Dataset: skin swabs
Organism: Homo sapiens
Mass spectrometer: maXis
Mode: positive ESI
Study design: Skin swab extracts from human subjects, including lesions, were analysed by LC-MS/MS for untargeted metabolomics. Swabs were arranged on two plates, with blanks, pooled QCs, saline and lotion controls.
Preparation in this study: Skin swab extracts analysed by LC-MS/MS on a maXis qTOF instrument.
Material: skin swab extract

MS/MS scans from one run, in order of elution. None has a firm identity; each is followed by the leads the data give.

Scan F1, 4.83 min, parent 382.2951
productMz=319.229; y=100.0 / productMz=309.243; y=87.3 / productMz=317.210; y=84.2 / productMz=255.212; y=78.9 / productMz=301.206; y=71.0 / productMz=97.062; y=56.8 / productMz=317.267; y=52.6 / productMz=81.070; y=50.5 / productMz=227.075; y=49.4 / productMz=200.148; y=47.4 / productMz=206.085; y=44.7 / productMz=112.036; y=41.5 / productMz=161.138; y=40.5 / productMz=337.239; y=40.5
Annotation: Best ion formula, uncertain: C22H40NO4+.

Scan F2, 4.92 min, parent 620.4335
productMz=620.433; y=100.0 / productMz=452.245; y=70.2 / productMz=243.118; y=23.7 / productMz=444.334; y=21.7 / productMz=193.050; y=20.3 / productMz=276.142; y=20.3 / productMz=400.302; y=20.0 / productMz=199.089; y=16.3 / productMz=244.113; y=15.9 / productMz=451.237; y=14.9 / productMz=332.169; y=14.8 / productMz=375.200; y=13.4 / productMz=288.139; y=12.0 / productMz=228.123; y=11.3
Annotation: Ranked ion formulas (unconfirmed): C32H63NO8P+, score 0.08.

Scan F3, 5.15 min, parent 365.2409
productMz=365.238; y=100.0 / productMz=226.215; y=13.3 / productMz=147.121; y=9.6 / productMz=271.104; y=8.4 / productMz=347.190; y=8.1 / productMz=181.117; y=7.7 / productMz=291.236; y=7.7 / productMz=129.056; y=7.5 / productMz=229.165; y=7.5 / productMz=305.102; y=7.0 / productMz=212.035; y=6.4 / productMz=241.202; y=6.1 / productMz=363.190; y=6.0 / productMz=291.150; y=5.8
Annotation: Best ion formula, uncertain: C18H34N2NaO4+. Another ion of the same compound would help confirm this.

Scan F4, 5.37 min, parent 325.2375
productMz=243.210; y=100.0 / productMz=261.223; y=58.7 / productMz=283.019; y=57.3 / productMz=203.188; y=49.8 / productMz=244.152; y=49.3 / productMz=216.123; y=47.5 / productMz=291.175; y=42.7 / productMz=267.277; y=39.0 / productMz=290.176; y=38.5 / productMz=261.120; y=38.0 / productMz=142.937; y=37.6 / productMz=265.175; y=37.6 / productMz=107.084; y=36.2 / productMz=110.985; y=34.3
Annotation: Best ion formula, uncertain: C19H33O4+.

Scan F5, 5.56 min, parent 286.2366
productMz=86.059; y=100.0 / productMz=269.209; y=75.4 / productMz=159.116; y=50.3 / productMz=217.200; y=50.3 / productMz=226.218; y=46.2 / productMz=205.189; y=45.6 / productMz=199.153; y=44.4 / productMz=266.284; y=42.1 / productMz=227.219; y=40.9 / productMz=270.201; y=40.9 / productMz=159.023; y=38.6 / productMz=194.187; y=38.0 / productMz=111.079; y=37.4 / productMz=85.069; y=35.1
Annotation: Best ion formula, uncertain: C16H32NO3+. Some main peaks are unassigned, so the spectrum may be mixed.

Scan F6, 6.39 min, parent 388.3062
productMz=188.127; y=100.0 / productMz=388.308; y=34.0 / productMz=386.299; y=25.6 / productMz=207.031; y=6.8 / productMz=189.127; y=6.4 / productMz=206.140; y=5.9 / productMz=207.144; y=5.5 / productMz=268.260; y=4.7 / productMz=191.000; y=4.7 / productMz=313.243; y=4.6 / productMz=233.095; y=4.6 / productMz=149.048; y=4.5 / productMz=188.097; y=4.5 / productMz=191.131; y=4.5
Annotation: Ranked ion formulas (unconfirmed): C21H42NO5+, score 0.36.

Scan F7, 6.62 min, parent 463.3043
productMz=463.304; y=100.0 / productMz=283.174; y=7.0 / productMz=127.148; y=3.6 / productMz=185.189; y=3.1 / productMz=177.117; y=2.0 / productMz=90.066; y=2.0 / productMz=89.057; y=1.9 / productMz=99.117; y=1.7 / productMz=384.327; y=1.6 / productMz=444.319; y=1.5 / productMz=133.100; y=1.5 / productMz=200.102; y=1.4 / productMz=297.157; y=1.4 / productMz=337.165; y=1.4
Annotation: Best ion formula, uncertain: C25H44NaO6+. Another ion of the same compound would help confirm this.

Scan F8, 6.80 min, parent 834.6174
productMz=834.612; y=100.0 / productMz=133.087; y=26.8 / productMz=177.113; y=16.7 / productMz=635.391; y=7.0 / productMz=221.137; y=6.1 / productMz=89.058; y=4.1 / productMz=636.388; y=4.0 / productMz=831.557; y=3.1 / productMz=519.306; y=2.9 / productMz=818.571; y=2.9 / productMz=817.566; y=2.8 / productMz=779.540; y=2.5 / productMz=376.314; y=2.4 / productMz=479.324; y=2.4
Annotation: By mass alone: 89.058 C4H9O2+. Possible markers: 89.058 (polyethylene glycol unit).

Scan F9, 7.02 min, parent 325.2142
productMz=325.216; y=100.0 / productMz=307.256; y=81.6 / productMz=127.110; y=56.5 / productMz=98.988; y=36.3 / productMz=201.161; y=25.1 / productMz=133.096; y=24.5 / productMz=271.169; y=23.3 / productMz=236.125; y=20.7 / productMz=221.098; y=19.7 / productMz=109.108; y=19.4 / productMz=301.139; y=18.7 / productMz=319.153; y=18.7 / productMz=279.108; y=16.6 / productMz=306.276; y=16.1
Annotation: Best ion formula, uncertain: C20H30NaO2+. Another ion of the same compound would help confirm this. Some main peaks are unassigned, so the spectrum may be mixed.

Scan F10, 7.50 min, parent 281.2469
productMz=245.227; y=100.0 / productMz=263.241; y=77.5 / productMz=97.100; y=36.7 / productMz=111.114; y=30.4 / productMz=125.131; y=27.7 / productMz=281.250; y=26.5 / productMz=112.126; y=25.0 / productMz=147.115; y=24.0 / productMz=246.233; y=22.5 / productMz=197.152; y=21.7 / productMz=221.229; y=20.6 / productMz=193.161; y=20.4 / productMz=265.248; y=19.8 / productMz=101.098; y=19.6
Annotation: Ion C18H33O2+, likely [M+H]+ of C18H32O2; structure open.

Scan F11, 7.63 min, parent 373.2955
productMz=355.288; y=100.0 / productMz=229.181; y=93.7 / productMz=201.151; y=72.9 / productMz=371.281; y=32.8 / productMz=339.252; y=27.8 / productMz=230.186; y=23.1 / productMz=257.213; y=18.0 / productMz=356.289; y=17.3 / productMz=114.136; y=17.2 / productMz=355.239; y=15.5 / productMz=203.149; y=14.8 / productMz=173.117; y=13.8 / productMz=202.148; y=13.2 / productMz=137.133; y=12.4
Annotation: Best ion formula, uncertain: C21H41O5+.
Peak formulas, by exact mass: 137.133 C10H17+; 173.117 C9H17O3+; 229.181 C13H25O3+ (loss of C8H16O2); 257.213 C15H29O3+ (loss of C6H12O2); 339.252 C20H35O4+ (loss of CH6O); 355.288 C21H39O4+ (loss of H2O)

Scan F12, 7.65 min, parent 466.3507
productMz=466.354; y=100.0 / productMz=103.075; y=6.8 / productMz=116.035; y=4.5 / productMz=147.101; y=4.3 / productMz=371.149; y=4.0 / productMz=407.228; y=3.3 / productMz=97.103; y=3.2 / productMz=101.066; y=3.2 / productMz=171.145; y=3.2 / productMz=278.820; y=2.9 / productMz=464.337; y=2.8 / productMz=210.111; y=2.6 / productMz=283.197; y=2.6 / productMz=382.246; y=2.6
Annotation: Best ion formula, uncertain: C25H49NNaO5+. Another ion of the same compound would help confirm this.

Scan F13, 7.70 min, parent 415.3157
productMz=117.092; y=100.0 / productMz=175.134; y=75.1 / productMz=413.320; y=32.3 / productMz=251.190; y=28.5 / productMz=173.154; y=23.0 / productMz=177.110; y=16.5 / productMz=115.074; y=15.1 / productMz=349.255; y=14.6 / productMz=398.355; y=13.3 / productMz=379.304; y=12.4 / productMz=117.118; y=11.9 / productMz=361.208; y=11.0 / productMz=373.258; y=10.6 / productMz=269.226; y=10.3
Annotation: Best ion formula, uncertain: C27H43O3+. A better scan would help confirm this.
Peak formulas, by exact mass: 115.074 C6H11O2+; 117.092 C6H13O2+; 173.154 C10H21O2+; 175.134 C9H19O3+; 269.226 C20H29+ (loss of C7H14O3); 349.255 C25H33O+ (loss of C2H10O2)

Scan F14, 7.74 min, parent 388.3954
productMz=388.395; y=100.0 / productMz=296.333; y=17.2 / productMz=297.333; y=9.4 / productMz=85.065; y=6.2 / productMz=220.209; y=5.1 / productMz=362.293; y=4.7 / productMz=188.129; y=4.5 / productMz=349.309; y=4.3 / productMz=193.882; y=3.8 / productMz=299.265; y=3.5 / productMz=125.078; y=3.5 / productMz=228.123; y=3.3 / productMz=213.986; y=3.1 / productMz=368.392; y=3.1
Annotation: Likely N-Benzyldimethylstearyl ammonium, CCCCCCCCCCCCCCCCCC[N+](C)(C)Cc1ccccc1 or a close isomer (C27H50N, [M]+).

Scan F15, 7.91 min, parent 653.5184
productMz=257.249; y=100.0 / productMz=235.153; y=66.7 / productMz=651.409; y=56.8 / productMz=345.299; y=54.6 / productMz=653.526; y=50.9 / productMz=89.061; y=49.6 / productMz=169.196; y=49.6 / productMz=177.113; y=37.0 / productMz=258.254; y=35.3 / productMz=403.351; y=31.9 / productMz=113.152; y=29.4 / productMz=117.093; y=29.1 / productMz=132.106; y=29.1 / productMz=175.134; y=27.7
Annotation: By mass alone: 169.196 C12H25+, 117.093 C6H13O2+, 89.061 C4H9O2+. Possible markers: 89.061 (polyethylene glycol unit).

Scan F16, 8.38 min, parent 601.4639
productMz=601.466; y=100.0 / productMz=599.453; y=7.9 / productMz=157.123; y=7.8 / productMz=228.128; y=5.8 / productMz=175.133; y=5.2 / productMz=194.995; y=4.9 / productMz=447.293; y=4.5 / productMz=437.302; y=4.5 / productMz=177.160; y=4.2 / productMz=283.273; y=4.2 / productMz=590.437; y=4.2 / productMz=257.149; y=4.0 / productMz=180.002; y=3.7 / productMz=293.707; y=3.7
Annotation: Best ion formula, uncertain: C32H66NaO8+. Another ion of the same compound would help confirm this.

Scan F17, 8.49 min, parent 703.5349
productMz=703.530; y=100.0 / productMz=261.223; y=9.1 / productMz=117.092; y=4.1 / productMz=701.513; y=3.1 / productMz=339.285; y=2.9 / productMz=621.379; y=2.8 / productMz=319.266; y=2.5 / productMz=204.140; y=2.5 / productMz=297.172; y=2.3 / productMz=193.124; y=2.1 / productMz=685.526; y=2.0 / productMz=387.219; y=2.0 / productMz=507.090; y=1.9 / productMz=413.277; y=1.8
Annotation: Precursor loses H2O to 685.526. Ranked ion formulas (unconfirmed): C39H75O10+, score 0.73; C40H71N4O6+, score 0.11. Top candidate: [M+H]+ of C39H74O10. If C39H75O10+: fragments: 685.526 C39H73O9+, 413.277 C19H41O9+, 387.219 C16H35O10+, 339.285 C21H39O3+, 319.266 C21H35O2+, 297.172 C16H25O5+, 261.223 C18H29O+, 193.124 C12H17O2+, 117.092 C6H13O2+.

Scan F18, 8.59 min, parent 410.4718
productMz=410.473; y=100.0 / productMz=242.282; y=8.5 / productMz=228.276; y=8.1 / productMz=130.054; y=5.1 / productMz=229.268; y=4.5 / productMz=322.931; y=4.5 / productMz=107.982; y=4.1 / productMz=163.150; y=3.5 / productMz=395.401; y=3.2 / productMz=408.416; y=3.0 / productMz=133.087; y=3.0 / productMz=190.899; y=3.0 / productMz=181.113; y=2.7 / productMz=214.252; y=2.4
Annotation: Best ion formula, uncertain: C28H60N+.
